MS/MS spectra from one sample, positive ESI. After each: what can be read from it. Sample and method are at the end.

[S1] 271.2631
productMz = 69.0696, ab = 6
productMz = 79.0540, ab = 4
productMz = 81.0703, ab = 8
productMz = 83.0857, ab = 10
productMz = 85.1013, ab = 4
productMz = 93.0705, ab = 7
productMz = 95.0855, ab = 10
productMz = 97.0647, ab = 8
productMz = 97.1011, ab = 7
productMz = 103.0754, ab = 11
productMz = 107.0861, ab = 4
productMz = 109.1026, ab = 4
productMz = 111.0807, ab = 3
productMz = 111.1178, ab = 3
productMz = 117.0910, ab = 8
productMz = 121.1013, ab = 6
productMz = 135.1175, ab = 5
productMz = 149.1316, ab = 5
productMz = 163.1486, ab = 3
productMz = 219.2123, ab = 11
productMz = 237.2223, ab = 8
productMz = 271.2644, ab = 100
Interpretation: Ion C17H35O2+, likely [M+H]+ of C17H34O2; structure open. Likely class: Fatty Acyls. Confidence 0.99. It comes off at 25.2 min.
Annotated peaks: 69.0696: C5H9+ | 79.0540: C6H7+ | 81.0703: C6H9+ | 83.0857: C6H11+ | 85.1013: C6H13+ | 93.0705: C7H9+ | 95.0855: C7H11+ | 97.0647: C6H9O+ | 97.1011: C7H13+ | 103.0754: C5H11O2+ | 107.0861: C8H11+ | 111.0807: C7H11O+ | 111.1178: C8H15+ | 117.0910: C6H13O2+ | 121.1013: C9H13+ | 135.1175: C10H15+ | 149.1316: C11H17+ | 237.2223: C16H29O+ loss of CH6O | 271.2644: C17H35O2+ (precursor)

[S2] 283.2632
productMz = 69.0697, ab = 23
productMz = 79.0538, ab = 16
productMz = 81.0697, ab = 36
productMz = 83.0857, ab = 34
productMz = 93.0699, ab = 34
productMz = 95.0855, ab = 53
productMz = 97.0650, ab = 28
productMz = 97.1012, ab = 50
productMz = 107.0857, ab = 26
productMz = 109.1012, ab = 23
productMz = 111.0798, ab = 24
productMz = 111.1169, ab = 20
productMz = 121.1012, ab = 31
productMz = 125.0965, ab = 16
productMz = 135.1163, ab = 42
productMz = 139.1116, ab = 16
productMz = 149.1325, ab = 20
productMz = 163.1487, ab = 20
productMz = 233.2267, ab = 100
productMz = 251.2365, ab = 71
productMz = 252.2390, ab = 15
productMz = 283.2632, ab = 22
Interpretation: Ion formula C18H35O2+; adduct and structure open. Likely class: Fatty Acyls. Confidence 1.00. It comes off at 25.7 min.
Annotated peaks: 69.0697: C5H9+ | 79.0538: C6H7+ | 81.0697: C6H9+ | 83.0857: C6H11+ | 93.0699: C7H9+ | 95.0855: C7H11+ | 97.0650: C6H9O+ | 97.1012: C7H13+ | 107.0857: C8H11+ | 109.1012: C8H13+ | 111.0798: C7H11O+ | 111.1169: C8H15+ | 121.1012: C9H13+ | 125.0965: C8H13O+ | 135.1163: C10H15+ | 139.1116: C9H15O+ | 149.1325: C11H17+ | 233.2267: C17H29+ loss of CH6O2 | 251.2365: C17H31O+ loss of CH4O | 283.2632: C18H35O2+ (precursor)

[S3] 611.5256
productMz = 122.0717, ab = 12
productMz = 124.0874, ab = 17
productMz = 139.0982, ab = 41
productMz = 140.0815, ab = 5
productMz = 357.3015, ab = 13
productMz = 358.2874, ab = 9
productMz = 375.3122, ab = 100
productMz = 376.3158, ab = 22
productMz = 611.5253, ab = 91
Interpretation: Ion C36H69N2O5+, likely [M+H]+ of C36H68N2O5; structure open. What was isolated is the M+2 isotope of that ion. Confidence 0.74. It comes off at 20.9 min.

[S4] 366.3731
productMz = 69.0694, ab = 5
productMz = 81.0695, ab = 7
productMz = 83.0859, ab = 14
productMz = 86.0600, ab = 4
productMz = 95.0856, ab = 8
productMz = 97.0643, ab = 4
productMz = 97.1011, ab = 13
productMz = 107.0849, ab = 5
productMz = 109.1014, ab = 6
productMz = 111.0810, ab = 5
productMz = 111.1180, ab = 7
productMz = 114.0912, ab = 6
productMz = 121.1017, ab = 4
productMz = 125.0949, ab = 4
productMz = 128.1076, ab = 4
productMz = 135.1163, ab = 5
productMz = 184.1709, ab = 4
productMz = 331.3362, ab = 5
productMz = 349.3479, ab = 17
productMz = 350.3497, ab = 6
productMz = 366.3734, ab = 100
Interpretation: Ion C24H48NO+, likely [M+H]+ of C24H47NO; structure open. Likely class: Fatty Acyls. Confidence 0.91. It comes off at 20.2 min.
Annotated peaks: 69.0694: C5H9+ | 81.0695: C6H9+ | 83.0859: C6H11+ | 86.0600: C4H8NO+ | 95.0856: C7H11+ | 97.0643: C6H9O+ | 97.1011: C7H13+ | 107.0849: C8H11+ | 109.1014: C8H13+ | 111.0810: C7H11O+ | 114.0912: C6H12NO+ | 121.1017: C9H13+ | 128.1076: C7H14NO+ | 135.1163: C10H15+ | 331.3362: C24H43+ loss of H2O + NH3 | 349.3479: C24H45O+ loss of NH3 | 366.3734: C24H48NO+ (precursor)

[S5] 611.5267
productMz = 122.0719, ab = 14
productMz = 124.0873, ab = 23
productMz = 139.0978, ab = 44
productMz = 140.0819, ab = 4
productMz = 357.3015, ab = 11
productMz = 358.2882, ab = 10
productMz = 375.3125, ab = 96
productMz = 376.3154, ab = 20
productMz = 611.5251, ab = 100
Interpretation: Ion C36H69N2O5+, likely [M+H]+ of C36H68N2O5; structure open. Likely class: Carboxylic acids and derivatives. What was isolated is the M+2 isotope of that ion. Confidence 0.81. It comes off at 21.0 min.

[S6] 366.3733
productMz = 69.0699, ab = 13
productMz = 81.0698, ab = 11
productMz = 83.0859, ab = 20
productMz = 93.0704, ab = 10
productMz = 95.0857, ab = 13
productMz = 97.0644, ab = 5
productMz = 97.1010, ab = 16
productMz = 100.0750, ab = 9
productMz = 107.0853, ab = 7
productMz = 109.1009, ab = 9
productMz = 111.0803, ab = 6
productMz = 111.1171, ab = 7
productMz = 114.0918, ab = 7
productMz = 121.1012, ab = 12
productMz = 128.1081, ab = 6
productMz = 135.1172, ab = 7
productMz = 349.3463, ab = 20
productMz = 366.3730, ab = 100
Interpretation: Ion C24H48NO+, likely [M+H]+ of C24H47NO; structure open. Likely class: Fatty Acyls. Confidence 0.90. It comes off at 20.4 min.
Annotated peaks: 69.0699: C5H9+ | 81.0698: C6H9+ | 83.0859: C6H11+ | 93.0704: C7H9+ | 95.0857: C7H11+ | 97.0644: C6H9O+ | 97.1010: C7H13+ | 100.0750: C5H10NO+ | 107.0853: C8H11+ | 109.1009: C8H13+ | 111.0803: C7H11O+ | 111.1171: C8H15+ | 114.0918: C6H12NO+ | 121.1012: C9H13+ | 135.1172: C10H15+ | 349.3463: C24H45O+ loss of NH3 | 366.3730: C24H48NO+ (precursor)

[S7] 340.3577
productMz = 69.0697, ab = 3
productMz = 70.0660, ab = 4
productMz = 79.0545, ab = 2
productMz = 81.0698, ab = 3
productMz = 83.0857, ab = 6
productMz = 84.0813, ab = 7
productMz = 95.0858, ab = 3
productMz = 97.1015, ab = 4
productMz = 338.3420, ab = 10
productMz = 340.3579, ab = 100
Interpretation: Tentative composition C22H46NO+. Confidence 0.89. It comes off at 21.4 min.
Ranked candidates for C22H45NO [M+H]+: Docosanamide, CCCCCCCCCCCCCCCCCCCCCC(N)=O (38%) | 1-aminodocos-3-en-2-ol, CCCCCCCCCCCCCCCCCCC=CC(O)CN (4%) | other (58%)
Annotated peaks: 69.0697: C5H9+ | 70.0660: C4H8N+ | 79.0545: C6H7+ | 81.0698: C6H9+ | 83.0857: C6H11+ | 84.0813: C5H10N+ | 95.0858: C7H11+ | 97.1015: C7H13+ | 340.3579: C22H46NO+ (precursor)

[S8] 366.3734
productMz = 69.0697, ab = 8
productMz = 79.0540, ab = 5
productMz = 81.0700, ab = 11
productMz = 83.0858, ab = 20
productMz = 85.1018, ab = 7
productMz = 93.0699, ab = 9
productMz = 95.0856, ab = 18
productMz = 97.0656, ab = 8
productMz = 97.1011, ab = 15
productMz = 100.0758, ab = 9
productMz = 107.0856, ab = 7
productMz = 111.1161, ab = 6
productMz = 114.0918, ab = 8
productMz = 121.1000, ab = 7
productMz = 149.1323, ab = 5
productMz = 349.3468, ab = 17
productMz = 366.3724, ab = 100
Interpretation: Ion C24H48NO+, likely [M+H]+ of C24H47NO; structure open. Likely class: Fatty Acyls. Confidence 0.88. It comes off at 20.4 min.
Annotated peaks: 69.0697: C5H9+ | 79.0540: C6H7+ | 81.0700: C6H9+ | 83.0858: C6H11+ | 85.1018: C6H13+ | 93.0699: C7H9+ | 95.0856: C7H11+ | 97.0656: C6H9O+ | 97.1011: C7H13+ | 100.0758: C5H10NO+ | 107.0856: C8H11+ | 111.1161: C8H15+ | 114.0918: C6H12NO+ | 149.1323: C11H17+ | 349.3468: C24H45O+ loss of NH3 | 366.3724: C24H48NO+ (precursor)

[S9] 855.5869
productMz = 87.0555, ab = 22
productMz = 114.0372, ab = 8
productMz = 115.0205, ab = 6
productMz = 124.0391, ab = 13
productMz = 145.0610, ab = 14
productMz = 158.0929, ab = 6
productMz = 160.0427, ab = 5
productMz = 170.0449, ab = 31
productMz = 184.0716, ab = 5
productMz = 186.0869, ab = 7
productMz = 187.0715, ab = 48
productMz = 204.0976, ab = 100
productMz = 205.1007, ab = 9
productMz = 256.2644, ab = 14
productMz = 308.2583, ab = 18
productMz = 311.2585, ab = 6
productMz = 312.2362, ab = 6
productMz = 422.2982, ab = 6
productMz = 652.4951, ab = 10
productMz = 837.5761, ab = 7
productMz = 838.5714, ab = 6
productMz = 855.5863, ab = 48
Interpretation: Small ions: 145.0610 C5H9N2O3+, 87.0555 C3H7N2O+. Formula: undetermined. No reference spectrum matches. It comes off at 20.2 min.

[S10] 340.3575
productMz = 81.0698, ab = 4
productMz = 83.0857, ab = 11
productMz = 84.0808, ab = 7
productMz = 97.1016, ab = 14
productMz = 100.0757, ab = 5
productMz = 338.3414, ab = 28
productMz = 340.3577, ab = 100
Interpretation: Ion formula C22H46NO+; adduct and structure open. Confidence 0.97. It comes off at 21.1 min.
Ranked candidates for C22H45NO [M+H]+: Docosanamide, CCCCCCCCCCCCCCCCCCCCCC(N)=O (16%) | other (84%)
Annotated peaks: 81.0698: C6H9+ | 83.0857: C6H11+ | 84.0808: C5H10N+ | 97.1016: C7H13+ | 100.0757: C5H10NO+ | 340.3577: C22H46NO+ (precursor)

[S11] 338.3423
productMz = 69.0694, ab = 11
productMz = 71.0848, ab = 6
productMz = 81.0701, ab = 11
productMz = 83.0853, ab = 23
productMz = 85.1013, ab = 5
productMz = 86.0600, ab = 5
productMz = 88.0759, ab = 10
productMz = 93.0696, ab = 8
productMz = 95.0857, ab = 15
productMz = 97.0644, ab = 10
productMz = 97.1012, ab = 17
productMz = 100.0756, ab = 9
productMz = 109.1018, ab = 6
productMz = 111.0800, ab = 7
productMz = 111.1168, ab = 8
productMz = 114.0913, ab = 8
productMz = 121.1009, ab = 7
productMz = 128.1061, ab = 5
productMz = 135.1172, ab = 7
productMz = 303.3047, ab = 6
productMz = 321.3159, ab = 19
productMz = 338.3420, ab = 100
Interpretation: Ion C22H44NO+, likely [M+H]+ of C22H43NO; structure open. Likely class: Fatty Acyls. Confidence 0.93. It comes off at 20.4 min.
Annotated peaks: 69.0694: C5H9+ | 71.0848: C5H11+ | 81.0701: C6H9+ | 83.0853: C6H11+ | 85.1013: C6H13+ | 86.0600: C4H8NO+ | 88.0759: C4H10NO+ | 93.0696: C7H9+ | 95.0857: C7H11+ | 97.0644: C6H9O+ | 97.1012: C7H13+ | 100.0756: C5H10NO+ | 109.1018: C8H13+ | 111.0800: C7H11O+ | 111.1168: C8H15+ | 114.0913: C6H12NO+ | 121.1009: C9H13+ | 128.1061: C7H14NO+ | 135.1172: C10H15+ | 303.3047: C22H39+ loss of H2O + NH3 | 321.3159: C22H41O+ loss of NH3 | 338.3420: C22H44NO+ (precursor)

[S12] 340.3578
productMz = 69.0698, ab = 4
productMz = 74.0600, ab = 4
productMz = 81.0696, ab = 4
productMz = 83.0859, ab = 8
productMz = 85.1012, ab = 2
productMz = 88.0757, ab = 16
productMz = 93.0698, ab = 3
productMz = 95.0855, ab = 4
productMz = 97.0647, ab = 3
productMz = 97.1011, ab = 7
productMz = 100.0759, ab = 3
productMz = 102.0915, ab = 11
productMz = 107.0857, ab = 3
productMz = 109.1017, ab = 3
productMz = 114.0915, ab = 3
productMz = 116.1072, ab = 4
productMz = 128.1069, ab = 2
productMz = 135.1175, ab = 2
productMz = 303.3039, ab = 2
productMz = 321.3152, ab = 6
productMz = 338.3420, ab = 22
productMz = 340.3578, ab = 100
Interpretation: Ion formula C22H46NO+; adduct and structure open. Likely class: Fatty Acyls. Confidence 1.00. It comes off at 20.3 min.
Annotated peaks: 69.0698: C5H9+ | 74.0600: C3H8NO+ | 81.0696: C6H9+ | 83.0859: C6H11+ | 85.1012: C6H13+ | 88.0757: C4H10NO+ | 93.0698: C7H9+ | 95.0855: C7H11+ | 97.0647: C6H9O+ | 97.1011: C7H13+ | 100.0759: C5H10NO+ | 102.0915: C5H12NO+ | 107.0857: C8H11+ | 109.1017: C8H13+ | 114.0915: C6H12NO+ | 116.1072: C6H14NO+ | 128.1069: C7H14NO+ | 135.1175: C10H15+ | 340.3578: C22H46NO+ (precursor)

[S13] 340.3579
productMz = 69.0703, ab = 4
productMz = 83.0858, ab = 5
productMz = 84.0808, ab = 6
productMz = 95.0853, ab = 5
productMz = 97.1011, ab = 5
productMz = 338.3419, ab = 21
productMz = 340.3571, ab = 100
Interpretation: Ion formula C22H46NO+; adduct and structure open. Confidence 0.98. It comes off at 21.3 min.
Ranked candidates for C22H45NO [M+H]+: Docosanamide, CCCCCCCCCCCCCCCCCCCCCC(N)=O (25%) | other (75%)
Annotated peaks: 69.0703: C5H9+ | 83.0858: C6H11+ | 84.0808: C5H10N+ | 95.0853: C7H11+ | 97.1011: C7H13+ | 340.3571: C22H46NO+ (precursor)

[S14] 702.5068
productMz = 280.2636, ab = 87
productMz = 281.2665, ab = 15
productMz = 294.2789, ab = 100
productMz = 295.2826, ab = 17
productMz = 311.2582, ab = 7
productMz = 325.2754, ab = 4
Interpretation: [M+H]+ of C38H72NO8P; a weak lead is CCCCCCC=CCCCCCCCC(=O)OCC(O)COP(=O)(O)OCCNC(=O)CCCCCCCC=CCCCCCCC or something close to it. Likely class: Glycerophospholipids. Confidence 0.52. It comes off at 20.3 min.
Ranked candidates for C38H72NO8P [M+H]+: CCCCCCC=CCCCCCCCC(=O)OCC(O)COP(=O)(O)OCCNC(=O)CCCCCCCC=CCCCCCCC (36%) | CCCCCCC=CCCCCCCCC(=O)NCCOP(=O)(O)OCC(O)COC(=O)CCCCCCCC=CCCCCCCC (23%) | other (41%)
Annotated peaks: 280.2636: C18H34NO+ | 294.2789: C19H36NO+ | 311.2582: C19H35O3+

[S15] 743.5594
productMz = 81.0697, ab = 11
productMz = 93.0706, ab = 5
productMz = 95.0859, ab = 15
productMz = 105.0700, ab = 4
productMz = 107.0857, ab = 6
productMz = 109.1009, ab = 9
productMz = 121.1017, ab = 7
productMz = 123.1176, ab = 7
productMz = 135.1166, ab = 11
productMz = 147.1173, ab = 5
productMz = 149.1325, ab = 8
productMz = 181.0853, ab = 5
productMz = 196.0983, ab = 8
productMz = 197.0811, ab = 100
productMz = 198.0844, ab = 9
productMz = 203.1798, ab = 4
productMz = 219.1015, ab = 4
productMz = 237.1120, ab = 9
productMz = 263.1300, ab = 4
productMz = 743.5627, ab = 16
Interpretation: Tentative composition C49H75O5+. Another ion of the same compound would help confirm this. Confidence 0.62. It comes off at 23.0 min.
Annotated peaks: 81.0697: C6H9+ | 93.0706: C7H9+ | 95.0859: C7H11+ | 105.0700: C8H9+ | 107.0857: C8H11+ | 109.1009: C8H13+ | 121.1017: C9H13+ | 123.1176: C9H15+ | 135.1166: C10H15+ | 147.1173: C11H15+ | 149.1325: C11H17+ | 181.0853: C10H13O3+ | 197.0811: C10H13O4+ | 203.1798: C15H23+ | 219.1015: C13H15O3+ | 237.1120: C13H17O4+ | 743.5627: C49H75O5+ (precursor)

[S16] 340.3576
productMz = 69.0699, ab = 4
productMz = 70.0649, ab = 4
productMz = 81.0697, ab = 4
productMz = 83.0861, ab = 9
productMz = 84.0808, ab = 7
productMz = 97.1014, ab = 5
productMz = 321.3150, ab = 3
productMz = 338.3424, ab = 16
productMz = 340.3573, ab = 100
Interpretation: Ion C22H46NO+, likely [M+H]+ of C22H45NO; structure open. Confidence 0.92. It comes off at 21.1 min.
Ranked candidates for C22H45NO [M+H]+: Docosanamide, CCCCCCCCCCCCCCCCCCCCCC(N)=O (13%) | 3-(nonadec-1-enylamino)propan-1-ol, CCCCCCCCCCCCCCCCCC=CNCCCO (4%) | 2-(icos-1-enylamino)ethanol, CCCCCCCCCCCCCCCCCCC=CNCCO (3%) | other (80%)
Annotated peaks: 69.0699: C5H9+ | 70.0649: C4H8N+ | 81.0697: C6H9+ | 83.0861: C6H11+ | 84.0808: C5H10N+ | 97.1014: C7H13+ | 340.3573: C22H46NO+ (precursor)

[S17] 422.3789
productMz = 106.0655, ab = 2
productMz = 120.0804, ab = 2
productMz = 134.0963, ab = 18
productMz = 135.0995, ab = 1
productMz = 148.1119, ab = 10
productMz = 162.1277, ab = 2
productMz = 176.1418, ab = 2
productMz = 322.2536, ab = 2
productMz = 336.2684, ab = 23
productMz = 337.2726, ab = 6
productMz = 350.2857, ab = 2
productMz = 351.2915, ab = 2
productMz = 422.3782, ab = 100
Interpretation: Ion C30H48N+, likely [M+H]+ of C30H47N; structure open. Likely class: Benzene and substituted derivatives. Confidence 0.72. It comes off at 21.4 min.
Annotated peaks: 106.0655: C7H8N+ | 120.0804: C8H10N+ | 134.0963: C9H12N+ | 148.1119: C10H14N+ | 162.1277: C11H16N+ | 322.2536: C23H32N+ | 336.2684: C24H34N+ loss of C6H14 | 350.2857: C25H36N+ loss of C5H12 | 422.3782: C30H48N+ (precursor)

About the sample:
Organism or sample type: Pseudoalteromonas
Instrument: impact II
Run details: extract: dried (lyophilized) material; material: bacterial culture from coral isolate
